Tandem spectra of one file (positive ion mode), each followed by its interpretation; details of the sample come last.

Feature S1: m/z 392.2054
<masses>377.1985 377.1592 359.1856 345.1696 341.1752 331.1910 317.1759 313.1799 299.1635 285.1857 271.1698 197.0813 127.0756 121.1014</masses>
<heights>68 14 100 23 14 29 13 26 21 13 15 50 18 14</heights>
Low-mass fragments fit 127.0756 C7H11O2+, 121.1014 C9H13+. Formula: undetermined. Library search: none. Retention 8.7 min.

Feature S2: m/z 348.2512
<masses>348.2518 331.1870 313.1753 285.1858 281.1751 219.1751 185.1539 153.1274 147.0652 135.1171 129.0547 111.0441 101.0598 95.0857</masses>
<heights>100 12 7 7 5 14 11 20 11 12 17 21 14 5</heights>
<ion>"precursor" "" "" "" "" "C15H23O+ loss of C4H12NNaO2" "C11H21O2+ loss of C8H14NNaO" "C10H17O+ loss of C9H18NNaO2" "" "C10H15+" "C6H9O3+" "C6H7O2+" "C5H9O2+" "C7H11+"</ion>
Tentative composition C19H35NNaO3+. Another ion of the same compound would help confirm this. Retention 9.8 min.

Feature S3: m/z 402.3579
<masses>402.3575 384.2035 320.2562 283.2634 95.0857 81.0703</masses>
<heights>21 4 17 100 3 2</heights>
<ion>"precursor" "" "" "C18H35O2+ loss of C5H13NO2" "" ""</ion>
[M]+ of C23H48NO4; a weak lead is 2-hexadecanoyloxyethyl-bis(2-hydroxyethyl)-methylazanium, CCCCCCCCCCCCCCCC(=O)OCC[N+](C)(CCO)CCO or something close to it. Retention 10.5 min.
Candidates, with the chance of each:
2-hexadecanoyloxyethyl-bis(2-hydroxyethyl)-methylazanium, CCCCCCCCCCCCCCCC(=O)OCC[N+](C)(CCO)CCO as [M]+ (66%)
2-[2-[2-(methylamino)ethoxy]ethoxy]ethyl hexadecanoate, CCCCCCCCCCCCCCCC(=O)OCCOCCOCCNC as [M+H]+ (5%)
something else (29%)

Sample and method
Source given for the study: environmental samples
Acquired on: Q Exactive
Study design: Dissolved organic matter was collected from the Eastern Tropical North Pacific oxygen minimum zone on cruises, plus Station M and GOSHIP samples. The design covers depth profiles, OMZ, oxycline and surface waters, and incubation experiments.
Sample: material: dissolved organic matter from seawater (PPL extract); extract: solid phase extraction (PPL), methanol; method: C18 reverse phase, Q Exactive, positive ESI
Title: Lab ETNP 2017 and 2018
Keywords: DOM, marine metabolomes
